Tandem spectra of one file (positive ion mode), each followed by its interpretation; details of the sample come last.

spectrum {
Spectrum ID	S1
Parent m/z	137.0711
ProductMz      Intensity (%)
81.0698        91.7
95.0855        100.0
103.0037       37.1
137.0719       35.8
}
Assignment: Ion formula probably C7H9N2O+. The spectrum may be mixed. RT = 2.8 min CE 40.

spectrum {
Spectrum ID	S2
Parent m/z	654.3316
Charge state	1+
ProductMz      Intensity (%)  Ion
57.0702        47.4           C4H9+
83.0492        27.4           C5H7O+
147.1169       28.7           C11H15+
337.0237       100.0          C11H15O8P2+
338.0270       44.6
393.0864       34.8           C15H23O8P2+
394.0895       27.1
470.1207       18.1
526.1845       33.5
582.2458       15.7
}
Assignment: Likely formula C33H50O8P2 ([M+NH4]+, ion C33H54NO8P2+). RT = 2.8 min CE 40.
Structure candidates for C33H50O8P2 [M+NH4]+, most likely first: 41% CC(C)(C)c1ccc(OP2(=O)OCC3(CO2)COP(=O)(Oc2ccc(C(C)(C)C)cc2C(C)(C)C)OC3)c(C(C)(C)C)c1; 59% other

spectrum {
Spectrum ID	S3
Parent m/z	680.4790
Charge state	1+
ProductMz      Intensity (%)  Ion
55.0291        3.5
57.0696        17.0           C4H9+
327.0779       21.4           C18H16O4P+
383.1406       64.2           C22H24O4P+
439.2033       100.0          C26H32O4P+
495.2661       70.8           C30H40O4P+
}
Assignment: [M+NH4]+ of C42H63O4P; best candidate, uncertain: Tris(2,4-di-tert-butylphenyl)phosphate, CC(C)(C)c1ccc(OP(=O)(Oc2ccc(C(C)(C)C)cc2C(C)(C)C)Oc2ccc(C(C)(C)C)cc2C(C)(C)C)c(C(C)(C)C)c1. Class: Organic phosphoric acids and derivatives. A better scan would help confirm this. RT = 2.8 min CE 40.
Structure candidates for C42H63O4P [M+NH4]+, most likely first: 68% Tris(2,4-di-tert-butylphenyl)phosphate, CC(C)(C)c1ccc(OP(=O)(Oc2ccc(C(C)(C)C)cc2C(C)(C)C)Oc2ccc(C(C)(C)C)cc2C(C)(C)C)c(C(C)(C)C)c1; 32% other

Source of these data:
Organism: Mus musculus
Acquired on: Thermo Q Exactive Plus Orbitrap
Preparation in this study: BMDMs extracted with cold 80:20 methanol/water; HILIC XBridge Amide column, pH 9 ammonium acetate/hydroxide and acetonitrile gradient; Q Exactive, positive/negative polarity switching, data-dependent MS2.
Material: bone marrow-derived macrophages
Genotype: wild type
Treatment: untreated
Run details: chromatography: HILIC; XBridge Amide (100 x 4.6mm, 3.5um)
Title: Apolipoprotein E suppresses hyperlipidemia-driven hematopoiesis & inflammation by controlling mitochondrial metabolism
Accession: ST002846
